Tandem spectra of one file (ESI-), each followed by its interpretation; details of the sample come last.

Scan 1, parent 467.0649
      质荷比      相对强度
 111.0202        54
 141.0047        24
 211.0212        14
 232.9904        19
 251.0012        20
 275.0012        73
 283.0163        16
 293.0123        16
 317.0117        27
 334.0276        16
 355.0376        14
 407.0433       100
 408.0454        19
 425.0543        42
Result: Neutral losses: C2H2O to 425.0543, C2H4O2 to 407.0433. Small ions: 111.0202 C4H3N2O2-. Collision energy 27.5.

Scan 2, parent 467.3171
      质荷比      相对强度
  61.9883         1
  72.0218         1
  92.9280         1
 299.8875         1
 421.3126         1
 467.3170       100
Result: Tentative composition C30H43O4-. Collision energy 27.5.

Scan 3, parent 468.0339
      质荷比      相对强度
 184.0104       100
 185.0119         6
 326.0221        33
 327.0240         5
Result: Tentative formulas, best first: C18H15NO12P- (score 0.44, explains 100%). Collision energy 27.5.

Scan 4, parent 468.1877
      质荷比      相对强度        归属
  59.0139        71 C2H3O2-
  71.0140        31 C3H3O2-
  85.0295        13 C4H5O2-
  89.0245        35 C3H5O3-
 101.0245        22 C4H5O3-
 112.9882         9  C4HO4-
 113.0245        12 C5H5O3-
 119.0351        12 C4H7O4-
 133.0297        21 C8H5O2-
 135.0455        26 C8H7O2-
 161.0241        12 C9H5O3-
 179.0560         9 C6H11O6-
 245.1187       100 C15H17O3-
 264.1321         8
Result: Tentative composition C22H30NO10-. Confidence 0.85. Collision energy 27.5.

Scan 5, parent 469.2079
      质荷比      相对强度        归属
  59.0139       100 C2H3O2-
Result: Tentative composition C23H33O10-. Confidence 0.81. Collision energy 27.5.

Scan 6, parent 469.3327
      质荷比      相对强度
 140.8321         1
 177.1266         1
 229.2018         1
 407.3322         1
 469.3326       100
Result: Tentative composition C30H45O4-. Collision energy 27.5.

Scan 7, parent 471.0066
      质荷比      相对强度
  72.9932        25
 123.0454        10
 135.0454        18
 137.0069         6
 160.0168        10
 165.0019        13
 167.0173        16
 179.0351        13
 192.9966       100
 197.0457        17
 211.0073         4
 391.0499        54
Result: Neutral losses: SO3 to 391.0499. Small ions: 123.0454 C7H7O2-, 72.9932 C2HO3-. Tentative formulas, best first: C19H11N4O7S2- (score 0.09, explains 95%). Collision energy 27.5.

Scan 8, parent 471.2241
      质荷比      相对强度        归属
  59.0139       100 C2H3O2-
  72.9932         9  C2HO3-
  96.9602         4
 109.0297         7 C6H5O2-
 123.0453        11 C7H7O2-
 135.0455        10 C8H7O2-
 179.0353         7 C9H7O4-
 197.0459         6 C9H9O5-
 207.1393        21 C13H19O2-
 279.0302         4
 321.0406        17
 339.0510         5
Result: Tentative composition C23H35O10-. Confidence 0.58. Collision energy 27.5.

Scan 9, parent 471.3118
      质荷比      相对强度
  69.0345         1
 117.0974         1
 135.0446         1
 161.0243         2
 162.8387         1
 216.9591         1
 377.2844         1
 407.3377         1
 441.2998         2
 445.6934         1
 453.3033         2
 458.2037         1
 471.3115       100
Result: Composition C29H43O5-; not identified further. Collision energy 27.5.

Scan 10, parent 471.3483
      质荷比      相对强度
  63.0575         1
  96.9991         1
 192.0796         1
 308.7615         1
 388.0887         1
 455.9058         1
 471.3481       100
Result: Tentative composition C30H47O4-. Collision energy 27.5.

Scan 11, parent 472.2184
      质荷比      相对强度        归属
  59.0139       100 C2H3O2-
  71.0139        17 C3H3O2-
  72.9931        14  C2HO3-
  85.0296         9 C4H5O2-
  89.0246         9 C3H5O3-
 101.0245        14 C4H5O3-
 113.0246         9 C5H5O3-
 134.0374        10
 161.0244        12 C9H5O3-
 203.0345         8 C11H7O4-
 321.0417        21
 339.0501        14
 368.0006        11
 387.2035        20 C19H31O8- loss of C3H3NO2
Result: Tentative composition C22H34NO10-. Confidence 0.90. Collision energy 27.5.

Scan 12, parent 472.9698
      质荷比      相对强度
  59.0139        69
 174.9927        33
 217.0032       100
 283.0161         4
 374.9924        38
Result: Neutral losses: H3PO4 to 374.9924. Small ions: 59.0139 C2H3O2-. Collision energy 27.5.

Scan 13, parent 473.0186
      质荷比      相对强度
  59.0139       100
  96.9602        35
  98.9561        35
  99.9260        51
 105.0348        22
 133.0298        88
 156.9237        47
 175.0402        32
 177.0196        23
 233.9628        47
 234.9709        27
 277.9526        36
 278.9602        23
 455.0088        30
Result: Neutral losses: H2O to 455.0088. Small ions: 59.0139 C2H3O2-. Collision energy 27.5.

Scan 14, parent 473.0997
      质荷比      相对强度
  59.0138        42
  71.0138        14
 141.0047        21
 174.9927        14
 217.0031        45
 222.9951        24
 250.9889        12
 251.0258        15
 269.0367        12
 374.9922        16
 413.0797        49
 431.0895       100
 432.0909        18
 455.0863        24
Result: Neutral losses: C2H2O to 431.0895, C2H4O2 to 413.0797. Small ions: 71.0138 C3H3O2-, 59.0138 C2H3O2-. Collision energy 27.5.

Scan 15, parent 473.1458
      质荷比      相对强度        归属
  59.0139        77 C2H3O2-
  71.0139        35 C3H3O2-
  89.0246        47 C3H5O3-
 101.0246        22 C4H5O3-
 109.0295        11 C6H5O2-
 113.0246        13 C5H5O3-
 119.0352        20 C4H7O4-
 195.1182        11 C15H15-
 223.1130       100 C16H15O-
 267.1026        28 C17H15O3-
 293.0461        10 C17H9O5-
 311.0929        23 C18H15O5-
 321.0411        23
 339.0508        14 C18H11O7-
Result: Tentative composition C24H25O10-. Confidence 0.83. Collision energy 27.5.

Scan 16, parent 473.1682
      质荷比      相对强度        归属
  59.0139        58 C2H3O2-
  71.0139         9 C3H3O2-
  85.0297         5 C4H5O2-
  89.0246         7 C3H5O3-
 101.0245         6 C4H5O3-
 113.0247         5 C5H5O3-
 132.0219        17
 134.0376        37 C8H6O2-•
 160.0168        88
 161.0211         5
 175.0403       100 C10H7O3-
 193.0508        50 C10H9O4-
 235.0613        11 C12H11O5-
 473.1668        90 C21H29O12- precursor
Result: [M-H]- of C21H30O12; a weak lead is 6-Feruloylglucose 2,3,4-trihydroxy-3-methylbutylglycoside, COc1cc(C=CC(=O)OCC2OC(OCC(O)C(C)(O)CO)C(O)C(O)C2O)ccc1O or something close to it. Likely class: Fatty Acyls. Confidence 0.52. Collision energy 27.5.
Possible structures for C21H30O12 [M-H]- (probability): 6-Feruloylglucose 2,3,4-trihydroxy-3-methylbutylglycoside, COc1cc(C=CC(=O)OCC2OC(OCC(O)C(C)(O)CO)C(O)C(O)C2O)ccc1O, p=7%; COc1cc(C=CC(=O)OCC2OC(OCC(C)(O)C(O)CO)C(O)C(O)C2O)ccc1O (in silico), p=3%; not listed, p=90%

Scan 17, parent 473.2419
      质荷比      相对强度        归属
  59.0139       100 C2H3O2-
  71.0139        10 C3H3O2-
  89.0247         5 C3H5O3-
 101.0246         5 C4H5O3-
 113.0247         6 C5H5O3-
 132.0219         5
 134.0376        10 C8H6O2-•
 160.0168        25
 175.0403        26 C10H7O3-
 193.0508        14 C10H9O4-
Result: Tentative composition C24H33N4O6-. Confidence 0.51. Collision energy 27.5.

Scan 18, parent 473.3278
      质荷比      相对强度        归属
 135.0453         3 C8H7O2-
 161.0246         3 C9H5O3-
 295.2519         1
 405.7259         1
 473.3277       100 C29H45O5- precursor
Result: Ion C29H45O5-, likely [M-H]- of C29H46O5; structure open. Confidence 0.77. Collision energy 27.5.
Possible structures for C29H46O5 [M-H]- (probability): CCC1(C)CCC(C(C)CCCC(C)CO)C(OC(=O)C=Cc2cccc(O)c2O)C1C(C)C (in silico), p=7%; 3-(3,4-dihydroxyphenyl)prop-2-enoyl icosanoate, CCCCCCCCCCCCCCCCCCCC(=O)OC(=O)C=Cc1ccc(O)c(O)c1, p=4%; not listed, p=89%

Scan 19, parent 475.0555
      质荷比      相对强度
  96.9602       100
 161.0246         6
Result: Tentative formulas, best first: C18H19O13S- (score 0.16, explains 100%). Collision energy 27.5.

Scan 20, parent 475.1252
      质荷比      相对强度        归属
  59.0139        11 C2H3O2-
 133.0297        19 C8H5O2-
 151.0401         4 C8H7O3-
 161.0246       100 C9H5O3-
 313.0721        29 C17H13O6-
 323.0779         8 C15H15O8-
Result: Ion C23H23O11-, likely [M-H]- of C23H24O11; structure open. Confidence 0.87. Collision energy 27.5.

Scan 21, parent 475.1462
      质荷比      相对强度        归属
  59.0139         7 C2H3O2-
  89.0245         5 C3H5O3-
 133.0298        25 C8H5O2-
 135.0455        14 C8H7O2-
 161.0247       100 C9H5O3-
 179.0351        13 C9H7O4-
 475.1460        78 C20H27O13- precursor
Result: [M-H]- of C20H28O13; a weak lead is O=C(C=Cc1ccc(O)c(O)c1)OCC1OC(OCC(O)C(O)C(O)CO)C(O)C(O)C1O or something close to it. Likely class: Fatty Acyls. Confidence 0.52. Collision energy 27.5.
Possible structures for C20H28O13 [M-H]- (probability): O=C(C=Cc1ccc(O)c(O)c1)OCC1OC(OCC(O)C(O)C(O)CO)C(O)C(O)C1O, p=30%; not listed, p=70%

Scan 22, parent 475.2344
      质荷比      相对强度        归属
 243.1756        13 C17H23O-
 253.1601         7 C18H21O-
 271.1706       100 C18H23O2-
 272.1740         8
Result: Ion C26H35O8-, likely [M-H]- of C26H36O8; structure open. Confidence 0.82. Collision energy 27.5.

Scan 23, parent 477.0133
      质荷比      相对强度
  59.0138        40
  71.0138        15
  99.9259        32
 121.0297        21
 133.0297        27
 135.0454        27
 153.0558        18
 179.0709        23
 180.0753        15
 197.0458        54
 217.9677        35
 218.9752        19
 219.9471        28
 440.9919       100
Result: Neutral losses: 2 H2O to 440.9919. Small ions: 153.0558 C8H9O3-, 71.0138 C3H3O2-, 59.0138 C2H3O2-. Collision energy 27.5.

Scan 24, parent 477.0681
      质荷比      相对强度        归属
  59.0139        72 C2H3O2-
  60.9930        20   CHO3-
  72.9931        24  C2HO3-
  88.9882        98  C2HO4-
 116.9288        34
 133.0294        17 C8H5O2-
 135.0455       100 C8H7O2-
 145.0295        54 C9H5O2-
 161.0244        45 C9H5O3-
 179.0349        60 C9H7O4-
 224.9413        25
 225.0405        20 C10H9O6-
 268.9326        35
 314.9378        20
Result: Tentative composition C21H17O13-. Confidence 0.58. Collision energy 27.5.

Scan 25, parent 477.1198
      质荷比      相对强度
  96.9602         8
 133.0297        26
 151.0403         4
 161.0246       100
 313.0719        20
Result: Not annotated. Collision energy 27.5.

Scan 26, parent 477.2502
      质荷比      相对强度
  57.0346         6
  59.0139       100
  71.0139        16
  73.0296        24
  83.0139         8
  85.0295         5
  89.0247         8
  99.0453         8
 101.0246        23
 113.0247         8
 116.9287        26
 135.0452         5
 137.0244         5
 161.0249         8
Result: Tentative formulas, best first: C26H37O8- (score 0.52, explains 89%). If right, neutral C26H38O8, [M-H]-. If C26H37O8-: fragment formulas: 161.0249 C9H5O3-, 137.0244 C7H5O3-, 135.0452 C8H7O2-, 113.0247 C5H5O3-, 101.0246 C4H5O3-, 99.0453 C5H7O2-, 89.0247 C3H5O3-, 85.0295 C4H5O2-, 83.0139 C4H3O2-, 73.0296 C3H5O2-, 71.0139 C3H3O2-, 59.0139 C2H3O2-, 57.0346 C3H5O-. Collision energy 27.5.

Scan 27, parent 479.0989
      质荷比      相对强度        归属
 134.0376         6
 135.0454        61 C8H7O2-
 179.0353         4 C9H7O4-
 227.0352         5 C13H7O4-
 240.0431        29 C14H8O4-•
 281.0458        12 C16H9O5-
 299.0563       100 C16H11O6-
 300.0596         6
 479.0989        12 C25H19O10- precursor
Result: Tentative composition C25H19O10-. Confidence 0.76. Collision energy 27.5.

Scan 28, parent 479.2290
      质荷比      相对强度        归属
  57.0345        14  C3H5O-
  83.0503        10  C5H7O-
  97.0660        11  C6H9O-
  99.0453        61 C5H7O2-
 133.0661         4  C9H9O-
 159.0817        18 C11H11O-
 161.0247         7 C9H5O3-
 261.1134         5 C15H17O4-
 279.1240       100 C15H19O5-
 280.1274         6
 479.2287        27 C25H35O9- precursor
Result: Tentative composition C25H35O9-. Confidence 0.60. Collision energy 27.5.

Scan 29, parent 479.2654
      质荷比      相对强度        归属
 317.2122       100 C20H29O3-
 318.2158         8
 479.2652        24 C26H39O8- precursor
Result: Ion C26H39O8-, likely [M-H]- of C26H40O8; structure open. Likely class: Prenol lipids. Confidence 0.85. Collision energy 27.5.
Possible structures for C26H40O8 [M-H]- (probability): C=C1CC23CCC4C(C)(C(=O)OCC5OC(O)C(O)C(O)C5O)CCCC4(C)C2CCC1(O)C3, p=6%; Paniculoside I, C=C1C2CCC3C4(C)CCCC(C)(C(=O)OC5OC(CO)C(O)C(O)C5O)C4CCC3(C2)C1O, p=5%; not listed, p=89%
